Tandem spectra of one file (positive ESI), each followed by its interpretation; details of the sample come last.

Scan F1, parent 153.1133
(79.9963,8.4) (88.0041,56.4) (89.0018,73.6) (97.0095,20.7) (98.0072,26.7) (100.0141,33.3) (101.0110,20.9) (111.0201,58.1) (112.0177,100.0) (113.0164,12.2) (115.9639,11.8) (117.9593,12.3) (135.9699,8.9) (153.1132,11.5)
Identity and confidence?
Best ion formula, uncertain: C7H13N4+. This ion alone may not settle the call. Some main peaks are unassigned, so the spectrum may be mixed. Elutes at 518 s.

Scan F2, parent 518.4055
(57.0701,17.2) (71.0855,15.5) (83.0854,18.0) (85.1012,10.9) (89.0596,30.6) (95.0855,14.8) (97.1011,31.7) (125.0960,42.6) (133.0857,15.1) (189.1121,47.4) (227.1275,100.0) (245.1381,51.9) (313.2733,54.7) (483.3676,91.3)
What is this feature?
Best ion formula, uncertain: C28H56NO7+. Elutes at 518 s.
Assigned peaks: 57.0701: C4H9+ | 71.0855: C5H11+ | 83.0854: C6H11+ | 85.1012: C6H13+ | 95.0855: C7H11+ | 97.1011: C7H13+ | 125.0960: C8H13O+ | 189.1121: C9H17O4+ | 227.1275: C12H19O4+ | 245.1381: C12H21O5+ | 313.2733: C19H37O3+ | 483.3676: C28H51O6+ (loss of H2O + NH3)

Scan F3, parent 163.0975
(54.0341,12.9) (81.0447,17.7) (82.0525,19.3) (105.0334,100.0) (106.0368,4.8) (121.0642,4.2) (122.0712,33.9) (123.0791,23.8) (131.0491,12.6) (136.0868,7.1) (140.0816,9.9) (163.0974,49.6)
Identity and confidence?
Ion formula C8H11N4+; adduct and structure open. Elutes at 519 s.

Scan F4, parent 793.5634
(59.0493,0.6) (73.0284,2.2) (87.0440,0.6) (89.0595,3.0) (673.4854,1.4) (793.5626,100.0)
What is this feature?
Likely formula C40H82O13 ([M+Na]+, ion C40H82NaO13+). This ion alone may not settle the call. Confidence 0.87. Elutes at 519 s.
Assigned peaks: 59.0493: C3H7O+ | 73.0284: C3H5O2+ | 87.0440: C4H7O2+ | 89.0595: C4H9O2+ | 673.4854: C35H70NaO10+ | 793.5626: C40H82NaO13+ precursor

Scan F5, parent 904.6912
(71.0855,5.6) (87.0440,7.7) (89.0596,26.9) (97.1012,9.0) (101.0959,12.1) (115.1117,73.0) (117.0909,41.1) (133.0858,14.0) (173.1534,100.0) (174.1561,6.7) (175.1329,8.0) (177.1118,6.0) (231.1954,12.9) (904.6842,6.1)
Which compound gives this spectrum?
Best ion formula, uncertain: C46H98NO15+. Confidence 0.66. Elutes at 521 s.
Assigned peaks: 71.0855: C5H11+ | 87.0440: C4H7O2+ | 89.0596: C4H9O2+ | 97.1012: C7H13+ | 101.0959: C6H13O+ | 115.1117: C7H15O+ | 117.0909: C6H13O2+ | 133.0858: C6H13O3+ | 173.1534: C10H21O2+ | 175.1329: C9H19O3+ | 177.1118: C8H17O4+ | 231.1954: C13H27O3+ | 904.6842: C46H98NO15+ precursor
Chance of each structure for C46H94O15 [M+NH4]+: CCCCOCC(C)OCC(C)OCC(C)OCC(C)OCC(C)OCC(C)OCC(C)OCC(C)OCC(C)OCC(C)OCC(C)OCC(C)OCC(C)OCC(C)O: 0.43 | CCCCOC(C)COC(C)COC(C)COC(C)COC(C)COC(C)COC(C)COC(C)COC(C)COC(C)COC(C)COC(C)COC(C)COC(C)CO: 0.09 | not listed: 0.48

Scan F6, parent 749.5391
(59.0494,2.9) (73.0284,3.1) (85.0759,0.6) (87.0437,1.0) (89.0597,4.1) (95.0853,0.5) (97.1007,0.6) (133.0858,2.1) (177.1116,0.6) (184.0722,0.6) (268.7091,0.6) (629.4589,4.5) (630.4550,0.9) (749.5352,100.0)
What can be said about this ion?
Best ion formula, uncertain: C38H78NaO12+. This ion alone may not settle the call. Confidence 0.53. Elutes at 521 s.
Assigned peaks: 59.0494: C3H7O+ | 73.0284: C3H5O2+ | 87.0437: C4H7O2+ | 89.0597: C4H9O2+ | 95.0853: C7H11+ | 97.1007: C7H13+ | 133.0858: C6H13O3+ | 177.1116: C8H17O4+ | 184.0722: C9H12O4+• | 629.4589: C33H66NaO9+ | 749.5352: C38H78NaO12+ precursor

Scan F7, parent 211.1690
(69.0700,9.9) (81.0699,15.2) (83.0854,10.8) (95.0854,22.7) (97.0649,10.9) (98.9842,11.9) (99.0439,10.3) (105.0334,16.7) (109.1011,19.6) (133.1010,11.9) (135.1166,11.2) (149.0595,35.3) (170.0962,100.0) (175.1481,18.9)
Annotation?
Likely formula C13H22O2 ([M+H]+, ion C13H23O2+). Elutes at 522 s.

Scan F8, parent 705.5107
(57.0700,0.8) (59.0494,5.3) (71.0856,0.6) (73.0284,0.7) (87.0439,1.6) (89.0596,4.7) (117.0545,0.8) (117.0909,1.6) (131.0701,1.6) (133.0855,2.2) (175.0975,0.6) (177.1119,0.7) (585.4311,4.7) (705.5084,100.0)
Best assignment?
Best ion formula, uncertain: C36H74NaO11+. This ion alone may not settle the call. Confidence 0.69. Elutes at 523 s.
Assigned peaks: 57.0700: C4H9+ | 59.0494: C3H7O+ | 71.0856: C5H11+ | 73.0284: C3H5O2+ | 87.0439: C4H7O2+ | 89.0596: C4H9O2+ | 117.0545: C5H9O3+ | 117.0909: C6H13O2+ | 131.0701: C6H11O3+ | 133.0855: C6H13O3+ | 177.1119: C8H17O4+ | 585.4311: C31H62NaO8+ | 705.5084: C36H74NaO11+ precursor

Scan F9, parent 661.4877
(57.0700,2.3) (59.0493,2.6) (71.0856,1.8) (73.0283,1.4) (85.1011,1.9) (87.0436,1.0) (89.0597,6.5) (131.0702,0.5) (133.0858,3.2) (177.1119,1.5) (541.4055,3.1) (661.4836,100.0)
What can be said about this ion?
Best ion formula, uncertain: C34H70NaO10+. Confidence 0.54. Elutes at 524 s.
Assigned peaks: 57.0700: C4H9+ | 59.0493: C3H7O+ | 71.0856: C5H11+ | 73.0283: C3H5O2+ | 85.1011: C6H13+ | 87.0436: C4H7O2+ | 131.0702: C6H11O3+ | 541.4055: C29H58NaO7+ | 661.4836: C34H70NaO10+ precursor

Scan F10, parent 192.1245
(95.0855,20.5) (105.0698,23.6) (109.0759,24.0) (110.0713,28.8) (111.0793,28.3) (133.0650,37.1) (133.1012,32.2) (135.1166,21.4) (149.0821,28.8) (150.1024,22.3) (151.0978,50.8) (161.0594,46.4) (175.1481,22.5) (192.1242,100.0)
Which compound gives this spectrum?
Best ion formula, uncertain: C9H14N5+. Confidence 0.76. Elutes at 525 s.
Assigned peaks: 109.0759: C6H9N2+ (loss of C3H5N3) | 110.0713: C5H8N3+ (loss of C4H6N2) | 149.0821: C7H9N4+ (loss of C2H5N) | 150.1024: C8H12N3+ (loss of CH2N2) | 151.0978: C7H11N4+ (loss of C2H3N) | 192.1242: C9H14N5+ precursor

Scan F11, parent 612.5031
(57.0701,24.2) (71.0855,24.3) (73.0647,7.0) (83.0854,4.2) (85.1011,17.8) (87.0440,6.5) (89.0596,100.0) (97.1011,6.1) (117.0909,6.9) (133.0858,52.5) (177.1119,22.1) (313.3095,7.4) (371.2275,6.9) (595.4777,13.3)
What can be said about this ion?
[M+NH4]+ of C32H66O9; a weak lead is CCCCCCCCCCCCCCCCOCCOCCOCCOCCOCCOCCOCCOCCO or something close to it. Confidence 0.53. Elutes at 525 s.
Assigned peaks: 57.0701: C4H9+ | 71.0855: C5H11+ | 73.0647: C4H9O+ | 83.0854: C6H11+ | 85.1011: C6H13+ | 87.0440: C4H7O2+ | 97.1011: C7H13+ | 117.0909: C6H13O2+ | 313.3095: C20H41O2+ | 371.2275: C16H35O9+ | 595.4777: C32H67O9+ (loss of NH3)
Chance of each structure for C32H66O9 [M+NH4]+: CCCCCCCCCCCCCCCCOCCOCCOCCOCCOCCOCCOCCOCCO: 0.53 | not listed: 0.47

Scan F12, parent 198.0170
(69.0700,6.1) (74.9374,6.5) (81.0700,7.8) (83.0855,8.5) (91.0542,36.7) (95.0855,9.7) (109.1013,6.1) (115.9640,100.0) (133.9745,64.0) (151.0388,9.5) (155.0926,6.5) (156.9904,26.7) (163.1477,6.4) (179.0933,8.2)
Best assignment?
No formula scored well. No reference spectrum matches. Elutes at 526 s.

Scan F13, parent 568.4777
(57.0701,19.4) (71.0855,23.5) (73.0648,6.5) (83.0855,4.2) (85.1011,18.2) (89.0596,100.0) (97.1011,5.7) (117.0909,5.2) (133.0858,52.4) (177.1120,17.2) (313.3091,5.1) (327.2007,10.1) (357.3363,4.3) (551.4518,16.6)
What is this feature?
[M+NH4]+ of C30H62O8; a weak lead is CCCCCCCCCCCCCCCCOCCOCCOCCOCCOCCOCCOCCO or something close to it. Confidence 0.65. Elutes at 527 s.
Assigned peaks: 57.0701: C4H9+ | 71.0855: C5H11+ | 73.0648: C4H9O+ | 83.0855: C6H11+ | 85.1011: C6H13+ | 97.1011: C7H13+ | 117.0909: C6H13O2+ | 327.2007: C14H31O8+ | 551.4518: C30H63O8+ (loss of NH3)
Chance of each structure for C30H62O8 [M+NH4]+: CCCCCCCCCCCCCCCCOCCOCCOCCOCCOCCOCCOCCO: 0.65 | not listed: 0.35

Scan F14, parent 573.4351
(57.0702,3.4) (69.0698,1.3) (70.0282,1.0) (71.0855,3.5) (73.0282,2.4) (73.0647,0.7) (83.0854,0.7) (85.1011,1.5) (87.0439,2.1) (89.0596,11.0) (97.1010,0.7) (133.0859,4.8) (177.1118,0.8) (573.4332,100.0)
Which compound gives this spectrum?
Ranked ion formulas (unconfirmed): C32H61O8+, score 0.84. Top candidate: [M+H]+ of C32H60O8. Under C32H61O8+: assigned ions: 97.1010 C7H13+, 87.0439 C4H7O2+, 85.1011 C6H13+, 83.0854 C6H11+, 73.0647 C4H9O+, 73.0282 C3H5O2+, 71.0855 C5H11+, 69.0698 C5H9+, 57.0702 C4H9+. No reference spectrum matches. Elutes at 528 s.

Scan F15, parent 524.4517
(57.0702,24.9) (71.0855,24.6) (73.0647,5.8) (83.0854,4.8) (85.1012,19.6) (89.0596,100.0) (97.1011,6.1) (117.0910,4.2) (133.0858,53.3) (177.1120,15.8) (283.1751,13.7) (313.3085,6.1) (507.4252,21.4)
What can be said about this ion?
[M+NH4]+ of C28H58O7; a weak lead is CCCCCCCCCCCCCCCCOCCOCCOCCOCCOCCOCCO or something close to it. Confidence 0.65. Elutes at 529 s.
Assigned peaks: 57.0702: C4H9+ | 71.0855: C5H11+ | 73.0647: C4H9O+ | 83.0854: C6H11+ | 85.1012: C6H13+ | 97.1011: C7H13+ | 117.0910: C6H13O2+ | 283.1751: C12H27O7+ | 507.4252: C28H59O7+ (loss of NH3)
Chance of each structure for C28H58O7 [M+NH4]+: CCCCCCCCCCCCCCCCOCCOCCOCCOCCOCCOCCO: 0.65 | not listed: 0.35

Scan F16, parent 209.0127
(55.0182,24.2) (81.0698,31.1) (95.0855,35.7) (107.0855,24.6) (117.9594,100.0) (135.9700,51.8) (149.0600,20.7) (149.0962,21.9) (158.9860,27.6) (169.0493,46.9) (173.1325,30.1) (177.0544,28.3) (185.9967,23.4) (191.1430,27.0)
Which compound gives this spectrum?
Fragments with one fitting formula: 55.0182 C3H3O+. No formula scored well. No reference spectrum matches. Elutes at 529 s.

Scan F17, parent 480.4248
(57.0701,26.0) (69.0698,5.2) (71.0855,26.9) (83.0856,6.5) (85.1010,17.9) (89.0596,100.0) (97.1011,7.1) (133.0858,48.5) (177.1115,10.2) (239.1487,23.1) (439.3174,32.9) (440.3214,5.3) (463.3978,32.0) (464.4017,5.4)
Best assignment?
[M+NH4]+ of C26H54O6; a weak lead is 2-[2-[2-[2-(2-hexadecoxyethoxy)ethoxy]ethoxy]ethoxy]ethanol, CCCCCCCCCCCCCCCCOCCOCCOCCOCCOCCO or something close to it. Likely class: Organooxygen compounds. Confidence 0.52. Elutes at 530 s.
Assigned peaks: 57.0701: C4H9+ | 69.0698: C5H9+ | 71.0855: C5H11+ | 83.0856: C6H11+ | 85.1010: C6H13+ | 97.1011: C7H13+ | 239.1487: C10H23O6+ | 463.3978: C26H55O6+ (loss of NH3)
Chance of each structure for C26H54O6 [M+NH4]+: 2-[2-[2-[2-(2-hexadecoxyethoxy)ethoxy]ethoxy]ethoxy]ethanol, CCCCCCCCCCCCCCCCOCCOCCOCCOCCOCCO: 0.27 | not listed: 0.73

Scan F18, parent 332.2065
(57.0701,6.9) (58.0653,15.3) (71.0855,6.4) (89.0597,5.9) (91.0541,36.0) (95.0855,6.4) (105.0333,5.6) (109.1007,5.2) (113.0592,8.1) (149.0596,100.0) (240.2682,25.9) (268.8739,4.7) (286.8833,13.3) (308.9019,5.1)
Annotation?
Best ion formula, uncertain: C16H30NO6+. The call may need more than this one scan. Confidence 0.76. Elutes at 531 s.
Assigned peaks: 57.0701: C4H9+ | 58.0653: C3H8N+ | 71.0855: C5H11+ | 89.0597: C4H9O2+ | 91.0541: C7H7+ | 95.0855: C7H11+ | 105.0333: C7H5O+ | 109.1007: C8H13+ | 113.0592: C6H9O2+ | 149.0596: C9H9O2+

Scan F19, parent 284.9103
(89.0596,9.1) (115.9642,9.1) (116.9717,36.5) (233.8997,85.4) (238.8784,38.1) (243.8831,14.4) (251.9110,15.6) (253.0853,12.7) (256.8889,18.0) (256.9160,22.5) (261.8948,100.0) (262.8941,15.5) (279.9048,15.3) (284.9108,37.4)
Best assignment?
Likely inorganic or metal-containing ion. Confidence 0.80. Elutes at 531 s.

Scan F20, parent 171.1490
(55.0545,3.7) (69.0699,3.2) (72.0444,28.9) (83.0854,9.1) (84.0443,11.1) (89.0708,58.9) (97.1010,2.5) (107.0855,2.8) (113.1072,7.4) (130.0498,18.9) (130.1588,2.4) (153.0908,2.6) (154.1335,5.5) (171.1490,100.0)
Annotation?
Likely formula C9H18N2O ([M+H]+, ion C9H19N2O+). Confidence 0.88. Elutes at 534 s.
Assigned peaks: 55.0545: C4H7+ | 69.0699: C5H9+ | 72.0444: C3H6NO+ (loss of C6H13N) | 83.0854: C6H11+ (loss of C3H8N2O) | 84.0443: C4H6NO+ (loss of C5H13N) | 89.0708: C3H9N2O+ (loss of C6H10) | 97.1010: C7H13+ (loss of C2H6N2O) | 107.0855: C8H11+ (loss of CH8N2O) | 113.1072: C6H13N2+ (loss of C3H6O) | 171.1490: C9H19N2O+ precursor
Chance of each structure for C9H18N2O [M+H]+: 3-Cyclohexyl-1,1-dimethylurea, CN(C)C(=O)NC1CCCCC1: 0.24 | not listed: 0.76

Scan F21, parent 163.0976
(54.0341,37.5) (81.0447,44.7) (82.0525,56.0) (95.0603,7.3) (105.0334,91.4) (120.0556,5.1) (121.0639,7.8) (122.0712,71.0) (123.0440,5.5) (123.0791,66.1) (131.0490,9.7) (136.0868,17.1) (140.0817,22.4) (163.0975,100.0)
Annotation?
Ion formula C8H11N4+; adduct and structure open. Confidence 1.00. Elutes at 540 s.
Assigned peaks: 54.0341: C3H4N+ | 81.0447: C4H5N2+ (loss of C4H6N2) | 95.0603: C5H7N2+ (loss of C3H4N2) | 120.0556: C6H6N3+ (loss of C2H5N) | 122.0712: C6H8N3+ (loss of C2H3N) | 123.0791: C6H9N3+• | 136.0868: C7H10N3+ (loss of HCN) | 163.0975: C8H11N4+ precursor

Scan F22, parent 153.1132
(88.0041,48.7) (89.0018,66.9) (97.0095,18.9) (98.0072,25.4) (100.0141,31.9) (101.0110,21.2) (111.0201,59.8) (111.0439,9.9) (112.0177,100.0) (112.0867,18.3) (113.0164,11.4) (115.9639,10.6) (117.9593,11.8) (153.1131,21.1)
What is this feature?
Ion formula C7H13N4+; adduct and structure open. This scan alone may not settle the call. Some main peaks are unassigned, so the spectrum may be mixed. Elutes at 542 s.

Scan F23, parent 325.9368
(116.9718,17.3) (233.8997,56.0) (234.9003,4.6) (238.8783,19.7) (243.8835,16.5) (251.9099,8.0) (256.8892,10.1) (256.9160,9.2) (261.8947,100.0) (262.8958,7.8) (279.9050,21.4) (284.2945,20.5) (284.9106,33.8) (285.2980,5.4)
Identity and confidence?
Likely inorganic or metal-containing ion. Confidence 0.80. Elutes at 548 s.

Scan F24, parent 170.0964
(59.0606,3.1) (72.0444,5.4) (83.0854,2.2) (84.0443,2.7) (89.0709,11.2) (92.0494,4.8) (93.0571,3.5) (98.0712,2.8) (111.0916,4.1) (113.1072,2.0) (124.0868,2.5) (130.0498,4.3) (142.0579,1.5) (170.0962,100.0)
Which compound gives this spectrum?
Ion formula C12H12N+; adduct and structure open. Possibly formed in the source. Elutes at 549 s.

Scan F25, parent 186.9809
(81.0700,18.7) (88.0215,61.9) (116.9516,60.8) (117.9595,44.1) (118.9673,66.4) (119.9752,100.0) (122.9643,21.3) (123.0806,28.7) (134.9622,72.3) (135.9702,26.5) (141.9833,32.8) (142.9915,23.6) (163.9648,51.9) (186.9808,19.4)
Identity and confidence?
Likely inorganic or metal-containing ion. Confidence 0.80. Elutes at 552 s.

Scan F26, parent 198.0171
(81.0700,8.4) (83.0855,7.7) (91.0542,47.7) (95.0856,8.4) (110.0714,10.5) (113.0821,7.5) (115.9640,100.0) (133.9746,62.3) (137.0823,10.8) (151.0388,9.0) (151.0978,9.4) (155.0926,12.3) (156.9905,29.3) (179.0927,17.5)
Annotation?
No formula scored well. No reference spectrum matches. Elutes at 552 s.

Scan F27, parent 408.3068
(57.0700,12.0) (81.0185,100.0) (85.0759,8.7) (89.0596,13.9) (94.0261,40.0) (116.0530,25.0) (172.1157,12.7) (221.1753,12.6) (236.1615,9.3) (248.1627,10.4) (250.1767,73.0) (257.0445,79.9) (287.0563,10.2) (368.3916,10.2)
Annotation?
Likely formula C22H43NO4 ([M+Na]+, ion C22H43NNaO4+). Confidence 0.77. Elutes at 555 s.
Assigned peaks: 57.0700: C4H9+ | 81.0185: CH5O4+ | 94.0261: C3H5NNaO+ | 221.1753: C11H25O4+ | 236.1615: C12H23NNaO2+ | 248.1627: C13H23NNaO2+ | 250.1767: C13H25NNaO2+

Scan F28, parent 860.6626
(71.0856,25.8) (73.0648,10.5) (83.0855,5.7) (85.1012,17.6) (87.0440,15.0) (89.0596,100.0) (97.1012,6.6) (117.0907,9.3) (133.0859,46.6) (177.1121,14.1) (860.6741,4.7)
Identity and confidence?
[M+NH4]+ of C44H90O14; a weak lead is CCCCCCCCCCCCCCCCCCOCCOCCOCCOCCOCCOCCOCCOCCOCCOCCOCCOCCOCCO or something close to it. Confidence 0.50. Elutes at 556 s.
Assigned peaks: 71.0856: C5H11+ | 73.0648: C4H9O+ | 83.0855: C6H11+ | 85.1012: C6H13+ | 87.0440: C4H7O2+ | 89.0596: C4H9O2+ | 97.1012: C7H13+ | 117.0907: C6H13O2+ | 133.0859: C6H13O3+ | 177.1121: C8H17O4+ | 860.6741: C44H94NO14+ precursor
Chance of each structure for C44H90O14 [M+NH4]+: CCCCCCCCCCCCCCCCCCOCCOCCOCCOCCOCCOCCOCCOCCOCCOCCOCCOCCOCCO: 0.50 | not listed: 0.50

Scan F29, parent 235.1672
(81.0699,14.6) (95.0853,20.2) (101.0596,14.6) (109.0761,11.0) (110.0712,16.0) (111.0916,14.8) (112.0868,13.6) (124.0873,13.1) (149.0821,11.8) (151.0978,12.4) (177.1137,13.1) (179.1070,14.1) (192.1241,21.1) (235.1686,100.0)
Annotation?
Fragments with one fitting formula: 151.0978 C7H11N4+, 149.0821 C7H9N4+, 112.0868 C5H10N3+, 110.0712 C5H8N3+, 101.0596 C5H9O2+, 95.0853 C7H11+, 81.0699 C6H9+. Ranked ion formulas (unconfirmed): C11H19N6+, score 0.41. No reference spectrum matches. Elutes at 556 s.

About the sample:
Source given for the study: built environment
Instrument: Q Exactive
Preparation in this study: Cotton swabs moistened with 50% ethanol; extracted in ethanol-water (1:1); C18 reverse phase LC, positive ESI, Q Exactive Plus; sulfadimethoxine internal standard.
Extract: 50% ethanol
Material: wood surface swab
Setting: research building
Method: C18 positive ESI Q Exactive Plus
Surface location: stair_handrail
Study: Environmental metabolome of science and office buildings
Keywords: built environment
Repository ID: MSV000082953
